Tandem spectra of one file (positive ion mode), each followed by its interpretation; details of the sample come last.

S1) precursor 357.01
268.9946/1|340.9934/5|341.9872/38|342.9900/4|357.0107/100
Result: Tentative composition C16H13Cl2O5+. What was isolated is the M+2 isotope of that ion. Eluted at 416 s.

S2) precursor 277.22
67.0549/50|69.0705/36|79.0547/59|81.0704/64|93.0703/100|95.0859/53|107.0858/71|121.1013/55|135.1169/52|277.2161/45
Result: Fragments with one fitting formula: 69.0705 C5H9+, 67.0549 C5H7+. No confident formula. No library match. Eluted at 416 s.

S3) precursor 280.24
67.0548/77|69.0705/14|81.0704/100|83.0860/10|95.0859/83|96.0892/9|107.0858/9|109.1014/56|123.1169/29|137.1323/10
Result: Fragments with one fitting formula: 137.1323 C10H17+, 123.1169 C9H15+, 109.1014 C8H13+, 107.0858 C8H11+, 95.0859 C7H11+, 83.0860 C6H11+, 81.0704 C6H9+, 69.0705 C5H9+, 67.0548 C5H7+. No confident formula. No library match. Eluted at 416 s.

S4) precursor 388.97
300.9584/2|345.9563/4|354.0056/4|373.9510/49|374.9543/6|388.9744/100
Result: Likely inorganic or metal-containing ion. Eluted at 417 s.

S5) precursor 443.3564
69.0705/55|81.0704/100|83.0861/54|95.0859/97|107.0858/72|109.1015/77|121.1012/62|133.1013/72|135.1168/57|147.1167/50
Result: Fragments with one fitting formula: 147.1167 C11H15+, 135.1168 C10H15+, 133.1013 C10H13+, 109.1015 C8H13+, 107.0858 C8H11+, 95.0859 C7H11+, 83.0861 C6H11+, 81.0704 C6H9+, 69.0705 C5H9+. No confident formula. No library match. Eluted at 412 s.

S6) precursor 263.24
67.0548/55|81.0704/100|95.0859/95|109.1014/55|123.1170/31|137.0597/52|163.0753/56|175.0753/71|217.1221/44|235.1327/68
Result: No confident formula. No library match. Eluted at 411 s.

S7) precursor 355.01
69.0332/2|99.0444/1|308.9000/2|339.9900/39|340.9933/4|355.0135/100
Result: No confident formula. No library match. Eluted at 412 s.

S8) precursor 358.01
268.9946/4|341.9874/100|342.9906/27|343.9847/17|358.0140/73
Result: Likely inorganic or metal-containing ion. Eluted at 413 s.

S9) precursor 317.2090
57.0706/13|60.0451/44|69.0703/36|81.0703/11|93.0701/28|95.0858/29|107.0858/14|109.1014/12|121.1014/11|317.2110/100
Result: Fragments with one fitting formula: 109.1014 C8H13+, 107.0858 C8H11+, 95.0858 C7H11+, 93.0701 C7H9+, 81.0703 C6H9+, 69.0703 C5H9+, 60.0451 C2H6NO+, 57.0706 C4H9+. No confident formula. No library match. Eluted at 416 s.

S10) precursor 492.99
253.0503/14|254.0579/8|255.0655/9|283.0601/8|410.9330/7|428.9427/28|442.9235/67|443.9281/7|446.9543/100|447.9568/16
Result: Likely inorganic or metal-containing ion. Eluted at 413 s.

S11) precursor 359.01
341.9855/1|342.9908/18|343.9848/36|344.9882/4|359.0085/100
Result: Likely inorganic or metal-containing ion. Eluted at 413 s.

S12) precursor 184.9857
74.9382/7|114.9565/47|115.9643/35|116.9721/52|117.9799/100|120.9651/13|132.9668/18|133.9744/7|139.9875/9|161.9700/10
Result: Likely inorganic or metal-containing ion. Eluted at 411 s.

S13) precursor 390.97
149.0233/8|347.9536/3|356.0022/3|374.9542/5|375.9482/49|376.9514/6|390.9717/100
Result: Likely inorganic or metal-containing ion. Eluted at 417 s.

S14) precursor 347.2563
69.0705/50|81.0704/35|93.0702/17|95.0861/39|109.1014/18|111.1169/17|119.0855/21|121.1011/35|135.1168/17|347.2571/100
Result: Fragments with one fitting formula: 135.1168 C10H15+, 119.0855 C9H11+, 111.1169 C8H15+, 109.1014 C8H13+, 95.0861 C7H11+, 93.0702 C7H9+, 81.0704 C6H9+, 69.0705 C5H9+. No confident formula. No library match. Eluted at 414 s.

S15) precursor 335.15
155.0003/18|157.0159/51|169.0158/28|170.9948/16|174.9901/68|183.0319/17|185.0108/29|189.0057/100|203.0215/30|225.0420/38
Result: Likely nickel adduct ion: NiC16H27N3O+. Eluted at 415 s.

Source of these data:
Organism: Euphorbiaceae
Instrument: Q-Exactive Plus
Preparation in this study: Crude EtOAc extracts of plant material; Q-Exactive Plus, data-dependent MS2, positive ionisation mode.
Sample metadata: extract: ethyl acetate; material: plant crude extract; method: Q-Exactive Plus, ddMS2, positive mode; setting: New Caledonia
Title: New Caledonian Euphorbiaceae part1
Repository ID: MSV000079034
